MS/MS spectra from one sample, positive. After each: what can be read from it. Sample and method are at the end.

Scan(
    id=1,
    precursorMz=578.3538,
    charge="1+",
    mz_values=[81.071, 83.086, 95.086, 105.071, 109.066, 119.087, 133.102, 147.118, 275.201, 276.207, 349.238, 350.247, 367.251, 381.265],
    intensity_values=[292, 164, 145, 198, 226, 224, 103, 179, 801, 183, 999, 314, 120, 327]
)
C28H52NO11+; most likely C28H48O11 as [M+NH4]+. No structure assigned. Confidence 0.93. Retention 4.5 min.
Annotated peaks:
381.265 C22H37O5+
350.247 C21H34O4+•
276.207 C18H28O2+•
275.201 C18H27O2+
105.071 C8H9+
95.086 C7H11+
83.086 C6H11+
81.071 C6H9+

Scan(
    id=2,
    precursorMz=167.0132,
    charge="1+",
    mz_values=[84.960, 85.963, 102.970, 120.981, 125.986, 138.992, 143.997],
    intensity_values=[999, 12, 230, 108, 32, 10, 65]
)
Likely inorganic or metal-containing ion. Confidence 0.80. Retention 4.5 min.

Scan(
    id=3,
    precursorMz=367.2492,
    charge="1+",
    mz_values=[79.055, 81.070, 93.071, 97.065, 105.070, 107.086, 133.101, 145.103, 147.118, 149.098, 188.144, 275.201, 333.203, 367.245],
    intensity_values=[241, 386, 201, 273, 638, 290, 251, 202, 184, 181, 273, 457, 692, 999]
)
Small ions: 133.101 C10H13+, 107.086 C8H11+, 105.070 C8H9+, 97.065 C6H9O+, 81.070 C6H9+, 79.055 C6H7+. Retention 4.5 min.

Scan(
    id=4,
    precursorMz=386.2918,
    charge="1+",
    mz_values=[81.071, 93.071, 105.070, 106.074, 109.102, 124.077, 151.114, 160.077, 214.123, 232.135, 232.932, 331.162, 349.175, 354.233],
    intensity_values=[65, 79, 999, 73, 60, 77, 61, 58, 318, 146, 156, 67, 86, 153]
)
Ion formula probably C21H40NO5+. This scan alone may not settle the call. Confidence 0.77. Retention 4.5 min.
Annotated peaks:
105.070 C8H9+
93.071 C7H9+
81.071 C6H9+

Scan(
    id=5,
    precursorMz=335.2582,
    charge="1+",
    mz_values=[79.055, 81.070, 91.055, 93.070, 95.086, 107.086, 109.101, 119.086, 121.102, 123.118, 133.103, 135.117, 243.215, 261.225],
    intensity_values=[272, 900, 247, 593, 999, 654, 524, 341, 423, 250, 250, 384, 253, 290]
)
Ranked ion formulas (unconfirmed): C21H35O3+, score 0.68. If C21H35O3+: main product ions: 135.117 C10H15+, 119.086 C9H11+, 109.101 C8H13+, 107.086 C8H11+, 95.086 C7H11+, 93.070 C7H9+, 91.055 C7H7+, 81.070 C6H9+, 79.055 C6H7+. Retention 4.5 min.

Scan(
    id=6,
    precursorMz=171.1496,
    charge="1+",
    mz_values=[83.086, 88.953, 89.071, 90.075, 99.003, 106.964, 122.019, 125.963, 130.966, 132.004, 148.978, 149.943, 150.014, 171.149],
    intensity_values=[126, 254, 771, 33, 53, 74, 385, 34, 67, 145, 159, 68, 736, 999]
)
Ion formula probably C9H19N2O+. The call may need more than this one scan. Retention 4.5 min.

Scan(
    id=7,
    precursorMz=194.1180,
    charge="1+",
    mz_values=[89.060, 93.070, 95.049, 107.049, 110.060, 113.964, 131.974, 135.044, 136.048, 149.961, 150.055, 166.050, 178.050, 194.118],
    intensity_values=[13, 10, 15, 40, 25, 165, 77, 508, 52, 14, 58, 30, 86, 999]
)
C11H16NO2+; most likely C11H15NO2 as [M+H]+. No structure assigned. Confidence 0.74. Retention 4.5 min.
Annotated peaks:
194.118 precursor
150.055 C8H8NO2+
135.044 C8H7O2+
110.060 C6H8NO+
107.049 C7H7O+

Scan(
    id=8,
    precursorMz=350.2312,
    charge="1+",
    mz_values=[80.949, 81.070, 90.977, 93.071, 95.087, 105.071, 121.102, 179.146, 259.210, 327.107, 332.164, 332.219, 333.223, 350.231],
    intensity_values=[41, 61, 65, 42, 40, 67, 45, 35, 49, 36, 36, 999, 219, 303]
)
Precursor loses H2O to 332.219. Small ions: 81.070 C6H9+. Retention 4.5 min.

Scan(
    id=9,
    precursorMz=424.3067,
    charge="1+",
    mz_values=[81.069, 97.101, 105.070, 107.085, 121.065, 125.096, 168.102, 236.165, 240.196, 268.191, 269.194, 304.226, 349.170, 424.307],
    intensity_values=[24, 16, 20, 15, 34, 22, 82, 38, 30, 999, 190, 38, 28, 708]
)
Ranked ion formulas (unconfirmed): C24H42NO5+, score 0.82. If C24H42NO5+: peaks explained: 268.191 C15H26NO3+, 168.102 C9H14NO2+. Retention 4.5 min.

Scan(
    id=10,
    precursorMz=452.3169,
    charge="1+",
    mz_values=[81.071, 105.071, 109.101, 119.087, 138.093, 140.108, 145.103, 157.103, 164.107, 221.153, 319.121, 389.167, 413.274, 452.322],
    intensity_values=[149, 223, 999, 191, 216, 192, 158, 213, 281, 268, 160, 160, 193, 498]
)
Ion formula probably C29H42NO3+. Confidence 0.78. Retention 4.6 min.
Annotated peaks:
452.322 precursor
221.153 C14H21O2+
164.107 C10H14NO+
109.101 C8H13+
105.071 C8H9+
81.071 C6H9+

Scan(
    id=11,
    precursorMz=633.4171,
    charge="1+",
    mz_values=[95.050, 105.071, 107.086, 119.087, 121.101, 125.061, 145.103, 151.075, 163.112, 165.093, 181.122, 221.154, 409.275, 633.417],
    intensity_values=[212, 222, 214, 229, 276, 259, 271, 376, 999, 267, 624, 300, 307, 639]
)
Ion formula probably C40H57O6+. Confidence 0.63. Retention 4.6 min.
Annotated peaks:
633.417 precursor
409.275 C27H37O3+
221.154 C14H21O2+
181.122 C11H17O2+
163.112 C11H15O+
151.075 C9H11O2+
107.086 C8H11+
105.071 C8H9+
95.050 C6H7O+

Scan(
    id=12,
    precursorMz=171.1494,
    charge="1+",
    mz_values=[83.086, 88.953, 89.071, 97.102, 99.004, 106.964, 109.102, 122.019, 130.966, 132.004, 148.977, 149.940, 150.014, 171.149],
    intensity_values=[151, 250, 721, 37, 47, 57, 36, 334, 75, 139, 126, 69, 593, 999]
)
Ion formula probably C9H19N2O+. The call may need more than this one scan. Retention 4.6 min.

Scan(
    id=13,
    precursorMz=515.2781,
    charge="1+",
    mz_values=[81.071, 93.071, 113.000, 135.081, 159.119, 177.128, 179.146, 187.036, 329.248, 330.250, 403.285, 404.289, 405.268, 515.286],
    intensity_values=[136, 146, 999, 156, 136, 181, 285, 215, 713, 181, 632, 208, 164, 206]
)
Small ions: 135.081 C9H11O+, 81.071 C6H9+. Retention 4.6 min.

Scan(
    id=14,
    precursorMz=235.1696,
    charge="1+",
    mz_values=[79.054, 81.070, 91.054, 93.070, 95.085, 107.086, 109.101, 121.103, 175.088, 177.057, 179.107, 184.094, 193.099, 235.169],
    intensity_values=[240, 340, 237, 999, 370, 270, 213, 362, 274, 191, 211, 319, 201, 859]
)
C15H23O2+; most likely C15H22O2 as [M+H]+. No structure assigned. Confidence 0.85. Retention 4.6 min.
Annotated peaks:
235.169 precursor
179.107 C11H15O2+
109.101 C8H13+
107.086 C8H11+
95.085 C7H11+
93.070 C7H9+
91.054 C7H7+
81.070 C6H9+
79.054 C6H7+

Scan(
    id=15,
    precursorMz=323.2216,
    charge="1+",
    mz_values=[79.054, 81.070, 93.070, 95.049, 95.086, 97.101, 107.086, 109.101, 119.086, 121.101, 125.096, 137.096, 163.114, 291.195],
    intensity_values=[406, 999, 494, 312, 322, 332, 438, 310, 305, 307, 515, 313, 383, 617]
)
A weak lead: FA 18:4;O2 methyl ester, C19H30O4, [M+H]+. Confidence 0.67. Retention 4.6 min.
Annotated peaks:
291.195 C18H27O3+
137.096 C9H13O+
125.096 C8H13O+
119.086 C9H11+
109.101 C8H13+
107.086 C8H11+
97.101 C7H13+
95.086 C7H11+
95.049 C6H7O+
93.070 C7H9+
81.070 C6H9+
79.054 C6H7+

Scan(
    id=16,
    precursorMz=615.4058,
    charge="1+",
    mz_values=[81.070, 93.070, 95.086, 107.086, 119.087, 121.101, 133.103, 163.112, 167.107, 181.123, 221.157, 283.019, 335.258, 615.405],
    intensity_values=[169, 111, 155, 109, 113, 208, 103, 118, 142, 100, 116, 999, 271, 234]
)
Small ions: 163.112 C11H15O+, 107.086 C8H11+, 95.086 C7H11+, 93.070 C7H9+, 81.070 C6H9+. Retention 4.6 min.

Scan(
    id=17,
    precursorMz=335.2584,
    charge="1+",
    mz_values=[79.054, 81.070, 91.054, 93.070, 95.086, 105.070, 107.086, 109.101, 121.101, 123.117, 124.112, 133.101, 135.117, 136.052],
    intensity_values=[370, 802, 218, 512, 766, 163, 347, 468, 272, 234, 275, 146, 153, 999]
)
Small ions: 135.117 C10H15+, 133.101 C10H13+, 124.112 C8H14N+, 123.117 C9H15+, 109.101 C8H13+, 107.086 C8H11+, 105.070 C8H9+, 95.086 C7H11+, 93.070 C7H9+, 91.054 C7H7+, 81.070 C6H9+, 79.054 C6H7+. Retention 4.7 min.

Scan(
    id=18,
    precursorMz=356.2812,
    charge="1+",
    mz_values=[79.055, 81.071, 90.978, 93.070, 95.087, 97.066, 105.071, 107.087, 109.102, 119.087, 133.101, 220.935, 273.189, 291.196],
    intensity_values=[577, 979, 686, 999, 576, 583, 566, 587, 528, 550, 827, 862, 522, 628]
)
Ion formula probably C20H38NO4+. This scan alone may not settle the call. Retention 4.7 min.

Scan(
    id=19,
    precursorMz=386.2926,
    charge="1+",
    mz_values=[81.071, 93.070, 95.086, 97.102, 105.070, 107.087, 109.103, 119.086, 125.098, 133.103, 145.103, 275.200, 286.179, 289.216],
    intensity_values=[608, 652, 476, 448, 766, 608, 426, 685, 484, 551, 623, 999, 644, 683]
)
Ion formula probably C21H40NO5+. This scan alone may not settle the call. Confidence 0.78. Retention 4.7 min.
Ranked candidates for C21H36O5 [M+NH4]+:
Carboprost, CCCCCC(C)(O)C=CC1C(O)CC(O)C1CC=CCCCC(=O)O: 19%
none of these: 81%
Annotated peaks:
289.216 C19H29O2+
275.200 C18H27O2+
119.086 C9H11+
107.087 C8H11+
105.070 C8H9+
95.086 C7H11+
93.070 C7H9+
81.071 C6H9+

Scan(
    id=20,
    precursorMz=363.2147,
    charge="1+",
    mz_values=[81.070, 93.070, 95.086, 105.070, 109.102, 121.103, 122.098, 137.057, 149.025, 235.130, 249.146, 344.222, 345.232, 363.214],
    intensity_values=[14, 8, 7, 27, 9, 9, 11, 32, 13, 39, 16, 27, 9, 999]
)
C19H32NaO5+; most likely C19H32O5 as [M+Na]+. No structure assigned. Confidence 0.87. Retention 4.8 min.
Annotated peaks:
363.214 precursor
249.146 C13H22NaO3+
235.130 C12H20NaO3+
137.057 C6H10NaO2+
105.070 C8H9+
95.086 C7H11+
93.070 C7H9+
81.070 C6H9+

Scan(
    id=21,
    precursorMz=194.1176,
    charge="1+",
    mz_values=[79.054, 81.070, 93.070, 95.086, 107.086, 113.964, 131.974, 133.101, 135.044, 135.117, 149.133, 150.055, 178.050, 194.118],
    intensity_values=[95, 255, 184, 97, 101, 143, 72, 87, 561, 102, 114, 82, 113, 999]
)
C11H16NO2+; most likely C11H15NO2 as [M+H]+. No structure assigned. Confidence 0.79. Retention 4.8 min.
Annotated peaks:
194.118 precursor
150.055 C8H8NO2+
135.117 C10H15+
135.044 C8H7O2+
133.101 C10H13+
107.086 C8H11+
95.086 C7H11+
93.070 C7H9+
81.070 C6H9+
79.054 C6H7+

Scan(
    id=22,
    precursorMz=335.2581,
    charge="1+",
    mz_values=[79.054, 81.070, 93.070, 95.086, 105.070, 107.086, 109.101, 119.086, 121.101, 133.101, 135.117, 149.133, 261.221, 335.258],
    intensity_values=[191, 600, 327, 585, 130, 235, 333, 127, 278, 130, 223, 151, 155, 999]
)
A weak lead: MG 18:3, C21H36O4, [M+H-H2O]+. Confidence 0.57. Retention 4.8 min.
Annotated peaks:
335.258 precursor
261.221 C18H29O+
149.133 C11H17+
135.117 C10H15+
133.101 C10H13+
119.086 C9H11+
109.101 C8H13+
107.086 C8H11+
105.070 C8H9+
95.086 C7H11+
93.070 C7H9+
81.070 C6H9+
79.054 C6H7+

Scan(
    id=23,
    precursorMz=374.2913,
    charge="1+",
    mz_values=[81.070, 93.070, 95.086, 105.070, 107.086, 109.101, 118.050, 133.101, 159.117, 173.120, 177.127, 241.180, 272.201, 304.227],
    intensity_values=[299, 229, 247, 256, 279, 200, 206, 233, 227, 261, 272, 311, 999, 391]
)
Ion formula probably C20H40NO5+. This scan alone may not settle the call. Confidence 0.90. Retention 4.9 min.
Annotated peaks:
304.227 C19H30NO2+
272.201 C18H26NO+
241.180 C14H25O3+
177.127 C12H17O+
173.120 C12H15N+•
159.117 C12H15+
133.101 C10H13+
109.101 C8H13+
107.086 C8H11+
105.070 C8H9+
95.086 C7H11+
93.070 C7H9+
81.070 C6H9+

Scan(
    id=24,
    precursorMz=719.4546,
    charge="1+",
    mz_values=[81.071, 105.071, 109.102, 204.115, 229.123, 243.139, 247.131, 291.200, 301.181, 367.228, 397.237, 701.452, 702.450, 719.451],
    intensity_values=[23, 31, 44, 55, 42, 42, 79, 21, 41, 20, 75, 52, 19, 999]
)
Small ions: 105.071 C8H9+, 81.071 C6H9+. Retention 4.9 min.

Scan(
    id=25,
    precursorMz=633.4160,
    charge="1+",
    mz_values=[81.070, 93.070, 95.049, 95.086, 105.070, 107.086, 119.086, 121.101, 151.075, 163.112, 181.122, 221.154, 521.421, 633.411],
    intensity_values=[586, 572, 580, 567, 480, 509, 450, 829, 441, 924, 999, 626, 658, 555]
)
Small ions: 119.086 C9H11+, 107.086 C8H11+, 105.070 C8H9+, 95.086 C7H11+, 95.049 C6H7O+, 93.070 C7H9+, 81.070 C6H9+. Retention 4.9 min.

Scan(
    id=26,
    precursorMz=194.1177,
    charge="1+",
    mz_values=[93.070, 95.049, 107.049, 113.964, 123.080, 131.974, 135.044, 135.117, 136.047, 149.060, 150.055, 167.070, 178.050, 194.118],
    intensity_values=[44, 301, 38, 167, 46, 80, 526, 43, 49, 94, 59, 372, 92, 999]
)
C11H16NO2+; most likely C11H15NO2 as [M+H]+. No structure assigned. Confidence 0.74. Retention 4.9 min.
Annotated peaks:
194.118 precursor
150.055 C8H8NO2+
149.060 C9H9O2+
135.117 C10H15+
135.044 C8H7O2+
123.080 C8H11O+
107.049 C7H7O+
95.049 C6H7O+
93.070 C7H9+

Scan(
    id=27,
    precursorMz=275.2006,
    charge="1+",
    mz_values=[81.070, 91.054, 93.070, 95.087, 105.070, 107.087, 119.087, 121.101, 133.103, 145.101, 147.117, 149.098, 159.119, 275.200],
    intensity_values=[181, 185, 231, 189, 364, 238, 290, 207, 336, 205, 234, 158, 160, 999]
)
Ion formula C18H27O2+; adduct and structure open. This scan alone may not settle the call. Retention 4.9 min.

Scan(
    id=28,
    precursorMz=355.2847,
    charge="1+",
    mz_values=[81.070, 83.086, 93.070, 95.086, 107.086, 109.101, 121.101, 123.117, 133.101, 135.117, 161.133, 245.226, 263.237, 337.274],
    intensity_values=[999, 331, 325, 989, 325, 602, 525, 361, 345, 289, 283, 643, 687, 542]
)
C21H39O4+; most likely C21H38O4 as [M+H]+. No structure assigned. Confidence 0.95. Retention 5.0 min.
Annotated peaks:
337.274 C21H37O3+
263.237 C18H31O+
245.226 C18H29+
161.133 C12H17+
135.117 C10H15+
133.101 C10H13+
123.117 C9H15+
109.101 C8H13+
107.086 C8H11+
95.086 C7H11+
93.070 C7H9+
83.086 C6H11+
81.070 C6H9+

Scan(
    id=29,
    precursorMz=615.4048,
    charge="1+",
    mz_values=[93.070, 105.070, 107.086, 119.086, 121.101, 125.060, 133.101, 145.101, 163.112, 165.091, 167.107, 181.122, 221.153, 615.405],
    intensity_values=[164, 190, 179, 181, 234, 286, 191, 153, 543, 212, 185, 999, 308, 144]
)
Ranked ion formulas (unconfirmed): C40H55O5+, score 0.73. The first would be C40H54O5 as [M+H]+. If C40H55O5+: main product ions: 221.153 C14H21O2+, 181.122 C11H17O2+, 167.107 C10H15O2+, 165.091 C10H13O2+, 163.112 C11H15O+, 145.101 C11H13+, 133.101 C10H13+, 125.060 C7H9O2+, 119.086 C9H11+, 107.086 C8H11+, 105.070 C8H9+, 93.070 C7H9+. Retention 5.0 min.

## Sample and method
Organism: Zea mays
Instrument: Q-Exactive
Preparation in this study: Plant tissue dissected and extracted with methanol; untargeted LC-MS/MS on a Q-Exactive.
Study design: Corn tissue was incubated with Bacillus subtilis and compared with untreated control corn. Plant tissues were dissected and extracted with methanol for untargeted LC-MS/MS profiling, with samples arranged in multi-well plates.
Extract: methanol
Material: corn plant tissue
Treatment: untreated control
Project: Corn-Bacillus Interaction V
Accession: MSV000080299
